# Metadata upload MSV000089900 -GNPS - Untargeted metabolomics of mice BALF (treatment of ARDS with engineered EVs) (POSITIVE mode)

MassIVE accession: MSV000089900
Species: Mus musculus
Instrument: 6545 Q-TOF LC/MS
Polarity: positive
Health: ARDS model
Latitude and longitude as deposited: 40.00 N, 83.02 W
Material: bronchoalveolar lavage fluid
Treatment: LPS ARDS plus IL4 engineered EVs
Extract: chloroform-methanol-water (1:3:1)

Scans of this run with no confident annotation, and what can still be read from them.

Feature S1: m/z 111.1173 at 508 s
Top [> 50 %]: 69.070 [C5H9+ loss of C3H6] | High [15–50 %]: 55.054 [C4H7+ loss of C4H8] | Mid [4–15 %]: 111.117 [C8H15+ (precursor)], 93.000, 83.087, 85.963, 74.929, 60.974, 76.926, 75.003 | Low [≤ 4 %]: 70.074, 67.055, 69.102
Likely formula C8H16O ([M+H-H2O]+, ion C8H15+). This scan alone may not settle the call.

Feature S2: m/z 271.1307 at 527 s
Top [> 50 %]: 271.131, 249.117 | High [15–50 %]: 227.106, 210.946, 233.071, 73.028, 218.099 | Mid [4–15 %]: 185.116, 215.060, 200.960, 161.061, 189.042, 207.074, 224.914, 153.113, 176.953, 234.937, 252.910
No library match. No confident formula.

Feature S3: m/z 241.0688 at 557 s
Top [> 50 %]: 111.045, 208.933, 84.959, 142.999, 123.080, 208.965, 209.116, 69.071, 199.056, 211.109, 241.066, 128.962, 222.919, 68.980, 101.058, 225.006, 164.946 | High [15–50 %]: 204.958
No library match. No confident formula.

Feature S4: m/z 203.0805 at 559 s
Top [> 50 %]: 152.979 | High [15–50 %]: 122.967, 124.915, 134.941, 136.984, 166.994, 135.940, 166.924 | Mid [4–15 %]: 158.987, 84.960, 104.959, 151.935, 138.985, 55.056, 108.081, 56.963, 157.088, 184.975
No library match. No confident formula.

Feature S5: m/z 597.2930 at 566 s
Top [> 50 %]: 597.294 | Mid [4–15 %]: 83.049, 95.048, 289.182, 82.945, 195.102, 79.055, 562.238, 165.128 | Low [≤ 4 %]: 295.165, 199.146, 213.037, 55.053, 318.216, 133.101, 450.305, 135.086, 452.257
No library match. No confident formula.

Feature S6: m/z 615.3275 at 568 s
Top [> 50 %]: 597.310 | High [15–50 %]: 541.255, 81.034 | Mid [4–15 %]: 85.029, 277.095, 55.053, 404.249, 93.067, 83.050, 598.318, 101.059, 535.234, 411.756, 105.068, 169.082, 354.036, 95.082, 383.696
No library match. No confident formula.

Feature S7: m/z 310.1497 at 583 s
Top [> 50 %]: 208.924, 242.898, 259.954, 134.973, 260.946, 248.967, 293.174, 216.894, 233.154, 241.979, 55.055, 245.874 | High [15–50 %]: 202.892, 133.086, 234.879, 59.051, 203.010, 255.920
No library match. No confident formula.

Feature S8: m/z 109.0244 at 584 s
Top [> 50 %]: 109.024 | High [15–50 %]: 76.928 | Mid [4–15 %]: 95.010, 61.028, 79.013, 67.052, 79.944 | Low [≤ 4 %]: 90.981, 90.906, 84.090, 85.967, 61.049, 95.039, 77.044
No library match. No confident formula. Losses from the precursor: CH2O to 79.013.

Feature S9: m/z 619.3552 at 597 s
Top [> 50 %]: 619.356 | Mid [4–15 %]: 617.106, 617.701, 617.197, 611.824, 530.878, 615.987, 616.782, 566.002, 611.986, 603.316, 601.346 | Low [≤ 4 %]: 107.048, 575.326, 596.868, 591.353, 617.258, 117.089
The ion is C27H55O15+. This scan alone may not settle the call.

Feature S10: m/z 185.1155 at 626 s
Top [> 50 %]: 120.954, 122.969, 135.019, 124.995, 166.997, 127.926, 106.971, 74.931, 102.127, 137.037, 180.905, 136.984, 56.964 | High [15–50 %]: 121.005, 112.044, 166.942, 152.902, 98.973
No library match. No confident formula.

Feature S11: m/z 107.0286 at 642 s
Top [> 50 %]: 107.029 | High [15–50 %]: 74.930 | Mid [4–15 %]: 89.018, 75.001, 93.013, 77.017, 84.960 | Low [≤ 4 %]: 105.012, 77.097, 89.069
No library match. No confident formula. Losses from the precursor: H2O to 89.018, CH2O to 77.017.

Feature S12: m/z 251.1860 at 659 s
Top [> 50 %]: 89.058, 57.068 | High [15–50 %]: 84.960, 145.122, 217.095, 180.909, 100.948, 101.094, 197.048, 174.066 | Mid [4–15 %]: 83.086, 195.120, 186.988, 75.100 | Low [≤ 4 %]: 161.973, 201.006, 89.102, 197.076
Likely formula C12H26O5 ([M+H]+, ion C12H27O5+). Some main peaks are unassigned, so the spectrum may be mixed.

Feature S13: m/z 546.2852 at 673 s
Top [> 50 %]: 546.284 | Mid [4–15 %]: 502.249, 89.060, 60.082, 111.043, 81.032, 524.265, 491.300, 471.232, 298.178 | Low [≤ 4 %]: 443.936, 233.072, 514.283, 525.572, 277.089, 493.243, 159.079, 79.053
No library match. No confident formula.

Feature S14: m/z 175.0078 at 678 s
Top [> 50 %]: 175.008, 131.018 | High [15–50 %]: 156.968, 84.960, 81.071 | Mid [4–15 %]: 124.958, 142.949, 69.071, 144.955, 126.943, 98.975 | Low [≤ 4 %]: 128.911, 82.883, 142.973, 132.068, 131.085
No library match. No confident formula. Losses from the precursor: CO2 to 131.018.

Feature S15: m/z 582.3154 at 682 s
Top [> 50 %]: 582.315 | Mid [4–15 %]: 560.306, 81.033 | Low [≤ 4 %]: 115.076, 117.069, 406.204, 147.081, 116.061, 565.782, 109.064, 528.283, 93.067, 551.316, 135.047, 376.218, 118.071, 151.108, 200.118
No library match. No confident formula. Losses from the precursor: 3 H2O to 528.283.

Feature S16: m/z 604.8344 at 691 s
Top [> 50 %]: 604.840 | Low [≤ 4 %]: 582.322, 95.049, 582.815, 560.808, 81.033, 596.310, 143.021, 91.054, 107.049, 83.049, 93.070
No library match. No confident formula.

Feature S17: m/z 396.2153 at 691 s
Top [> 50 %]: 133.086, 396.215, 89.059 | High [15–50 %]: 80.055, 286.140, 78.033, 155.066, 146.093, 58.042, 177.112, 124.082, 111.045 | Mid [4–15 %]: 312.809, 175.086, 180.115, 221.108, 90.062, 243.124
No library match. No confident formula.

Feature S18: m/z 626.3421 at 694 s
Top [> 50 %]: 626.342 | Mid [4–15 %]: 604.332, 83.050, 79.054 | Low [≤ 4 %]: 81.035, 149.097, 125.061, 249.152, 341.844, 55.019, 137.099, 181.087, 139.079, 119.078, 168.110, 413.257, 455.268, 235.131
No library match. No confident formula.

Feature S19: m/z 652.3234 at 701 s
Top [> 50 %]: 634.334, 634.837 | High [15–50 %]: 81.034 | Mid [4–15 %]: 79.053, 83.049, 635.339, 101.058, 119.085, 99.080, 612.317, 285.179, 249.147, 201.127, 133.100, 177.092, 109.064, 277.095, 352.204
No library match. No confident formula.

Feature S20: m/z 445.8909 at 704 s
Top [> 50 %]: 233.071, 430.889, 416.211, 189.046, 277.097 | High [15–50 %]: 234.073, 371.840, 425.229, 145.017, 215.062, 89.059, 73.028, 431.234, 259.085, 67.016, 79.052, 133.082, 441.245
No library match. No confident formula.

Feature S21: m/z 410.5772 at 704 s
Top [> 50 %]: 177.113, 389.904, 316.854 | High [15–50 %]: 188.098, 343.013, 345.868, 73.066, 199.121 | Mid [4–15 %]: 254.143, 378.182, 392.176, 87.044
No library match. No confident formula.

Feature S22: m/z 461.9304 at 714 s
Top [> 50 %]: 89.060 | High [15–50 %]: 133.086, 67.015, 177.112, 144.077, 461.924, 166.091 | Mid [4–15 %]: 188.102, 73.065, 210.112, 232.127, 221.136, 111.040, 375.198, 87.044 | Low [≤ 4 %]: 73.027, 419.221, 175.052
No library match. No confident formula.

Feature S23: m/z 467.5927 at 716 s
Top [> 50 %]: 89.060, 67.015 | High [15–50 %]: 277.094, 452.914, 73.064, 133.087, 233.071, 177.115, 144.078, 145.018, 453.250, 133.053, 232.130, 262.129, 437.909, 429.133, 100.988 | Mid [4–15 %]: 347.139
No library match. No confident formula.

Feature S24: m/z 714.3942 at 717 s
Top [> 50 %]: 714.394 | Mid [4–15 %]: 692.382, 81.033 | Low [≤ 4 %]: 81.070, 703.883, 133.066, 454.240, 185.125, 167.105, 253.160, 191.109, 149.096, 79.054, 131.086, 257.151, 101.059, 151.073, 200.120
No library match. No confident formula.

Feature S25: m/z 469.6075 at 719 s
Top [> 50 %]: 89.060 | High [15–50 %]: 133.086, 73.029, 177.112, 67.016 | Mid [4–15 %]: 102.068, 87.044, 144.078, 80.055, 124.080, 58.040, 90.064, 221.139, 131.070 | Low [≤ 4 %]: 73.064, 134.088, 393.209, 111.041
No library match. No confident formula.
